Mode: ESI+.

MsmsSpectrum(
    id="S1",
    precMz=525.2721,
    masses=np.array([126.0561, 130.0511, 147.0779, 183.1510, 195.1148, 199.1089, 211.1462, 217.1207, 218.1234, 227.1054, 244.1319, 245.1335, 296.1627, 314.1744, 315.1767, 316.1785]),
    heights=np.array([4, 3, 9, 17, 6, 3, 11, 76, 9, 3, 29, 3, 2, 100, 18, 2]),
    ann=["", "", "C5H11N2O3+", "C10H19N2O+", "", "", "", "", "", "", "", "", "", "", "", ""]
)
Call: Ion C23H37N6O8+, likely [M+H]+ of C23H36N6O8; structure open. Likely class: Polypeptides. This scan alone may not settle the call. Estimated probability 0.82. It comes off at 169 s.

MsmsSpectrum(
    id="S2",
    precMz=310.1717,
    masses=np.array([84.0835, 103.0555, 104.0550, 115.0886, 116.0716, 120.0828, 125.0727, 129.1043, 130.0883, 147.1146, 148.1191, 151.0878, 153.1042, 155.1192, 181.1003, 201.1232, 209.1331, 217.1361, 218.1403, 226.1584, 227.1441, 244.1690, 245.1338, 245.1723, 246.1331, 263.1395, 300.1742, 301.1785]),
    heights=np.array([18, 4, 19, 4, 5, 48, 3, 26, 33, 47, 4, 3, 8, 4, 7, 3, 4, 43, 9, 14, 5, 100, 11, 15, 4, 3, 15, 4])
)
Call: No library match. No formula scored well. By mass alone: 153.1042 C8H13N2O+, 130.0883 C6H12NO2+, 116.0716 C5H10NO2+. It comes off at 173 s.

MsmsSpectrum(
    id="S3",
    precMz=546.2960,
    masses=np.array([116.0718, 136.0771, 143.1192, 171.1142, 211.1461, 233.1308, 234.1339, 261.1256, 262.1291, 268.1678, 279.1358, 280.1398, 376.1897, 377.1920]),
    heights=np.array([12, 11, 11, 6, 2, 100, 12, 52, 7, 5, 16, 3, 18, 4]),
    ann=["C5H10NO2+", "C8H10NO+", "C7H15N2O+", "C8H15N2O2+", "", "", "", "", "", "", "", "", "", ""]
)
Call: [M+H]+ of C27H39N5O7; a weak lead is CC(N)C(=O)NC(C(=O)N1CCCC1C(=O)NC(Cc1ccc(O)cc1)C(=O)N1CCCC1C(=O)O)C(C)C or something close to it. Likely class: Polypeptides. Estimated probability 0.64. It comes off at 179 s.
Candidates for C27H39N5O7 [M+H]+, with the chance of each: CC(N)C(=O)NC(C(=O)N1CCCC1C(=O)NC(Cc1ccc(O)cc1)C(=O)N1CCCC1C(=O)O)C(C)C (0.64) | something else (0.36)

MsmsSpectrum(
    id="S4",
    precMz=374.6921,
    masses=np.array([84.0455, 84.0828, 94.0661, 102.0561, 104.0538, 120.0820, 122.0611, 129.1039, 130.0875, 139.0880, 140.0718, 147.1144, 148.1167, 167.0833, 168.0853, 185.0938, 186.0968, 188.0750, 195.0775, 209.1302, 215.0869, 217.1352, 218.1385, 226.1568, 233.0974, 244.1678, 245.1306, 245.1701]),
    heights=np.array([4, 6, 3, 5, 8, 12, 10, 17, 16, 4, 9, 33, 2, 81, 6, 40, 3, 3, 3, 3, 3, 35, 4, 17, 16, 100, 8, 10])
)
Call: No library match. No formula scored well. By mass alone: 102.0561 C4H8NO2+, 84.0828 C5H10N+. It comes off at 180 s.

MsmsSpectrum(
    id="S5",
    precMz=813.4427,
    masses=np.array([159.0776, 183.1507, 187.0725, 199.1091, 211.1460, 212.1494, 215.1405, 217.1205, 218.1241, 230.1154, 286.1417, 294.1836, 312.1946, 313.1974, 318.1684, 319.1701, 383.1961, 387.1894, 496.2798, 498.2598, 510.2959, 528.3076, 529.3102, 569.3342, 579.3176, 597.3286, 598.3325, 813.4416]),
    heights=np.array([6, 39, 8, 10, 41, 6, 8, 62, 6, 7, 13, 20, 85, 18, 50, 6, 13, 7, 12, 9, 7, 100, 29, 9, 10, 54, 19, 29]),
    ann=["C6H11N2O3+", "C10H19N2O+", "", "C9H15N2O3+", "", "", "C10H19N2O3+", "", "", "", "", "", "", "", "", "", "", "", "", "", "", "", "", "", "", "", "", "C36H61N8O13+ precursor"]
)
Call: Ion C36H61N8O13+, likely [M+H]+ of C36H60N8O13; structure open. Estimated probability 0.81. It comes off at 182 s.

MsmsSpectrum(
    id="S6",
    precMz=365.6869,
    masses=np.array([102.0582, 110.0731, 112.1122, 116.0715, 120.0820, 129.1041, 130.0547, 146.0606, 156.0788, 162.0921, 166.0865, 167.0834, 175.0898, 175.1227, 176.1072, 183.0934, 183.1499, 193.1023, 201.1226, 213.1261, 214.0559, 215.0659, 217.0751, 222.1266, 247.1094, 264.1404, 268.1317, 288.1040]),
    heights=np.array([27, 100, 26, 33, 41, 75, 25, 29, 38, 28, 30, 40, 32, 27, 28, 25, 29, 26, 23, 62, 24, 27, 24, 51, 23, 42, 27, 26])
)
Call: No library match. No formula scored well. By mass alone: 129.1041 C6H13N2O+, 116.0715 C5H10NO2+, 112.1122 C7H14N+. It comes off at 183 s.

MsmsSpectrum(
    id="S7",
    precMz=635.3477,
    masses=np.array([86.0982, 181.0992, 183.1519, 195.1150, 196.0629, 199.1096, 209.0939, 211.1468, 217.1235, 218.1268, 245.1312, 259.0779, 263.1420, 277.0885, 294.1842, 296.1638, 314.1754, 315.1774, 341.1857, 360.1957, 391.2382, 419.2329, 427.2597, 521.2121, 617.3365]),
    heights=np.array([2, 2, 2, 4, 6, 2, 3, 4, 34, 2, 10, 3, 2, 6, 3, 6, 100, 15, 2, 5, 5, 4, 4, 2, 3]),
    ann=["", "", "", "", "", "", "", "", "C14H17O2+", "", "", "", "", "", "", "", "C19H24NO3+", "", "", "", "", "C21H31N4O5+", "", "", ""]
)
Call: Tentative composition C30H47N6O9+. This scan alone may not settle the call. Estimated probability 0.71. It comes off at 187 s.

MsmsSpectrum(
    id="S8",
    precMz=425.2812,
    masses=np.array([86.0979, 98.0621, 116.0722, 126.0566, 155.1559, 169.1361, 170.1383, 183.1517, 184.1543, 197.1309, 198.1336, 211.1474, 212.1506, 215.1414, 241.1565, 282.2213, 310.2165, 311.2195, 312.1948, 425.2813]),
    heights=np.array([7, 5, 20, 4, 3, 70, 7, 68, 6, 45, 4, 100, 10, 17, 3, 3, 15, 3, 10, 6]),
    ann=["C5H12N+", "", "C5H10NO2+", "C6H8NO2+", "", "", "", "", "", "", "", "C16H19+", "", "", "", "", "", "", "", ""]
)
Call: Ion C21H37N4O5+, likely [M+H]+ of C21H36N4O5; structure open. This scan alone may not settle the call. Estimated probability 0.87. It comes off at 188 s.
Candidates for C21H36N4O5 [M+H]+, with the chance of each: CC(C)CC(N)C(=O)N1CCCC1C(=O)NC(C(=O)N1CCCC1C(=O)O)C(C)C (in silico) (0.12) | CCC(C)C(N)C(=O)N1CCCC1C(=O)NC(C(=O)N1CCCC1C(=O)O)C(C)C (in silico) (0.04) | something else (0.84)

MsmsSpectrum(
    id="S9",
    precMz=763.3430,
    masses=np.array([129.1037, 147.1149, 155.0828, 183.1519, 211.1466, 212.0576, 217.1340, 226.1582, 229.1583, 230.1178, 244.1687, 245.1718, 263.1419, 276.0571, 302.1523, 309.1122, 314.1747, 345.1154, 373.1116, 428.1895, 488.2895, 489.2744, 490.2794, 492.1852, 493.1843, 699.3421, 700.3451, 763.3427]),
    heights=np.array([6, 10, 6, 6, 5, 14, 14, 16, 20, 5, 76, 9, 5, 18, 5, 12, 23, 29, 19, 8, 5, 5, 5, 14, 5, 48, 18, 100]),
    ann=["C6H13N2O+", "", "C7H11N2O2+", "", "", "", "C13H17N2O+", "C16H20N+", "C16H21O+", "C14H16NO2+", "C16H22NO+", "", "", "", "", "", "", "", "", "", "", "", "", "", "", "", "", "C35H51N6O11S+ precursor"]
)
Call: Tentative composition C35H51N6O11S+. Estimated probability 0.59. It comes off at 190 s.

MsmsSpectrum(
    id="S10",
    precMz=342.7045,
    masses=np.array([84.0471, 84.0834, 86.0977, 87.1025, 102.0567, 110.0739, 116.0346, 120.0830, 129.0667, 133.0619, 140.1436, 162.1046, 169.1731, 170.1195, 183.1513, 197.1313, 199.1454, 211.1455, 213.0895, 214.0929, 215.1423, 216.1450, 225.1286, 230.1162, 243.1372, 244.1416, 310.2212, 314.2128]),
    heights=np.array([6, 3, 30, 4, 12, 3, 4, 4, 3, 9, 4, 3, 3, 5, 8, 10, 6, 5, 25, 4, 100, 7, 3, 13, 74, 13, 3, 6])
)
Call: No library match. No formula scored well. By mass alone: 102.0567 C4H8NO2+, 86.0977 C5H12N+. Often a marker: 86.0977 (leucine or isoleucine immonium); isomers are possible. It comes off at 194 s.

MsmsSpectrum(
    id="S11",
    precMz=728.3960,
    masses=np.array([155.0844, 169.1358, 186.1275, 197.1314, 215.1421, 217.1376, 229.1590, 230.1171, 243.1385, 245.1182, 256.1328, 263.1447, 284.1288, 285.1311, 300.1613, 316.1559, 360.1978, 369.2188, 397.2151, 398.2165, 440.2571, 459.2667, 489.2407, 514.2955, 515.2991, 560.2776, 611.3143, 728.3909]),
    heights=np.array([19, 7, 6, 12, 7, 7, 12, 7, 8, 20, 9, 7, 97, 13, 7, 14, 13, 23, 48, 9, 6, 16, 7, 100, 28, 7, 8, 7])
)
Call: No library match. No formula scored well. It comes off at 199 s.

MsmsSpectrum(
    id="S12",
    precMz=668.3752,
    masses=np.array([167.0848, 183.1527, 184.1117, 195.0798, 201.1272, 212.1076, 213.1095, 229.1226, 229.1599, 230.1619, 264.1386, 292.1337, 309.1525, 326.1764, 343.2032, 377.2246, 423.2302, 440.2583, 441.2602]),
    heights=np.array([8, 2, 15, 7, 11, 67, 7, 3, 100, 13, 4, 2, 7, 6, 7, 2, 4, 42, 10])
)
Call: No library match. Formula candidates: C33H54N3O11+, score 0.31. It comes off at 201 s.

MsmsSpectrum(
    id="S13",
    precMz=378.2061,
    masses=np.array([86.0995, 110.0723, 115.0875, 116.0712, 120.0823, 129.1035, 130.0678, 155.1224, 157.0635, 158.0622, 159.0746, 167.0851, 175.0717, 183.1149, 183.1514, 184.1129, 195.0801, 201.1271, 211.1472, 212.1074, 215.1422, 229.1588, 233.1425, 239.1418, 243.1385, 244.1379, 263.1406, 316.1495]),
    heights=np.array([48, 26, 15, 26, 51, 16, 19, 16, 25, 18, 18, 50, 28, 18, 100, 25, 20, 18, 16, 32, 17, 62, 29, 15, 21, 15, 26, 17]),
    ann=["", "C5H8N3+", "C5H11N2O+", "C5H10NO2+", "C8H10N+", "C6H13N2O+", "", "", "", "", "C6H11N2O3+", "C13H11+", "C6H11N2O4+", "", "C10H19N2O+", "C13H14N+", "C14H11O+", "C14H17O+", "C16H19+", "C14H14NO+", "C15H19O+", "C16H21O+", "", "", "C16H19O2+", "", "C14H19N2O3+", ""]
)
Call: Tentative composition C19H28N3O5+. This spectrum alone may not be enough to confirm it. Estimated probability 0.54. It comes off at 202 s.
Candidates for C19H27N3O5 [M+H]+, with the chance of each: Tyr-Pro-Val, CC(C)C(NC(=O)C1CCCN1C(=O)C(N)Cc1ccc(O)cc1)C(=O)O (0.33) | something else (0.67)

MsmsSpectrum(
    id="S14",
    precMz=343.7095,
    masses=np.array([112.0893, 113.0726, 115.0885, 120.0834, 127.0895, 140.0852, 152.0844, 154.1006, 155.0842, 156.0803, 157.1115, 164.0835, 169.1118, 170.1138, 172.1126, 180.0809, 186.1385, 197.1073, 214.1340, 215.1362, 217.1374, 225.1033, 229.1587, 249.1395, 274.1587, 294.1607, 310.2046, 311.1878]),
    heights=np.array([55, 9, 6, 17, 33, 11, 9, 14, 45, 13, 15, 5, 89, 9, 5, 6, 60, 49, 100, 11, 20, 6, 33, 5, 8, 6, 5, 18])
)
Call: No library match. No formula scored well. By mass alone: 115.0885 C5H11N2O+, 113.0726 C5H9N2O+. It comes off at 206 s.

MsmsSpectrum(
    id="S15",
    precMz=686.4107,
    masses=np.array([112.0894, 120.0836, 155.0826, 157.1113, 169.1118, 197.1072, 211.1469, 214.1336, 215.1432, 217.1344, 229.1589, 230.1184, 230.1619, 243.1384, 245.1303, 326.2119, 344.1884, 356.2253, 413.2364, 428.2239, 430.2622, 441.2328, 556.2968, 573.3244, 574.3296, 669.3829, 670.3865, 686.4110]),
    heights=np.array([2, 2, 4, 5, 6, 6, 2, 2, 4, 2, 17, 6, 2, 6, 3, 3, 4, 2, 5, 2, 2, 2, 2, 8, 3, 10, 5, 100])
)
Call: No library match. No formula scored well. Mass differences fit NH3 to 669.3829. It comes off at 206 s.

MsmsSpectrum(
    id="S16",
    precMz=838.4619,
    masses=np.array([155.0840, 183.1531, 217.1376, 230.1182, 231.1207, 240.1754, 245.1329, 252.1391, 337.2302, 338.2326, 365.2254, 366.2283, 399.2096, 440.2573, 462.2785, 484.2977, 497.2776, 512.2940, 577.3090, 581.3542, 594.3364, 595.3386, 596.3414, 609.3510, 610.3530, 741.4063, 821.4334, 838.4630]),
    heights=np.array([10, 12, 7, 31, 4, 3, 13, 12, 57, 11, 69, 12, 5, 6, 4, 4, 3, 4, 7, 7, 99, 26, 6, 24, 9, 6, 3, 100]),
    ann=["C12H11+", "", "", "", "", "", "", "", "", "", "", "", "", "", "", "", "", "", "", "", "", "", "", "", "", "", "", "C38H64N9O12+ precursor"]
)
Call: Ion C38H64N9O12+, likely [M+H]+ of C38H63N9O12; structure open. This scan alone may not settle the call. Estimated probability 0.78. It comes off at 207 s.

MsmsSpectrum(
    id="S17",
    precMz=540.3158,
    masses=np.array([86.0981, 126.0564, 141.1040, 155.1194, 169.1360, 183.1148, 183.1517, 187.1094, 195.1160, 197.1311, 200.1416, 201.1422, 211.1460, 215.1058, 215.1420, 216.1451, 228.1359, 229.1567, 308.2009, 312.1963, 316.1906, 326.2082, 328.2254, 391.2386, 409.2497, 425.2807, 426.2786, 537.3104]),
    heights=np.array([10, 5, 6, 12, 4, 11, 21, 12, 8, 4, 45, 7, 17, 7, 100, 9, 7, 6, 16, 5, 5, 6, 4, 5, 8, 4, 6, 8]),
    ann=["C5H12N+", "C6H8NO2+", "C7H13N2O+", "C8H15N2O+", "", "", "", "C8H15N2O3+", "C15H15+", "C15H17+", "", "", "", "C14H15O2+", "C15H19O+", "", "", "", "C21H26NO+", "C20H26NO2+", "", "", "", "", "", "", "", ""]
)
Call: Tentative composition C29H42N5O5+. This ion alone may not settle the call. Estimated probability 0.81. It comes off at 212 s.

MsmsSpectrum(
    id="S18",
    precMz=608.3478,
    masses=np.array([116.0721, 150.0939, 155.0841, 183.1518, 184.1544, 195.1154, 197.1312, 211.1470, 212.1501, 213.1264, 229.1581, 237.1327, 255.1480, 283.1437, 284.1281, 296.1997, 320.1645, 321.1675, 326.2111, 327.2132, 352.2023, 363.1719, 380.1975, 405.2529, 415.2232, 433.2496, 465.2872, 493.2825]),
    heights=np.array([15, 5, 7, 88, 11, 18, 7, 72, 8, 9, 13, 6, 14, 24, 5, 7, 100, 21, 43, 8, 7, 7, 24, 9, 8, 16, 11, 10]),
    ann=["C5H10NO2+", "", "C12H11+", "", "", "C15H15+", "C15H17+", "C16H19+", "", "C15H17O+", "C16H21O+", "", "", "C17H19N2O2+", "", "", "", "", "", "", "", "", "", "", "", "", "", ""]
)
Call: Ion C28H46N7O8+, likely [M+H]+ of C28H45N7O8; structure open. Estimated probability 0.86. It comes off at 212 s.

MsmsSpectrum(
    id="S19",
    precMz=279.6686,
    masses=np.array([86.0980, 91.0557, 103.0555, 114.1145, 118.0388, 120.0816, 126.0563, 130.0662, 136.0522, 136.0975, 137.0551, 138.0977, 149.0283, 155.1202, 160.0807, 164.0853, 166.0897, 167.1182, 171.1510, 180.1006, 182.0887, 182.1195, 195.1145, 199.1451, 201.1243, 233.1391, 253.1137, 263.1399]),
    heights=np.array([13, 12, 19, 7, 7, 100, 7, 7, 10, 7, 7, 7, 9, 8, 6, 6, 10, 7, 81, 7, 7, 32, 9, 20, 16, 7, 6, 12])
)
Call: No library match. No formula scored well. It comes off at 214 s.

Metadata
Source given for the study: environmental samples
Mass spectrometer: maXis
Preparation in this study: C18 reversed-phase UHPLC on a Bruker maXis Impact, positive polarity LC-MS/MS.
Setting: cave
Material: bacterial isolate
Dataset: Cave Bacteria Metabolic Profiling
Keywords: Cave Bacteria
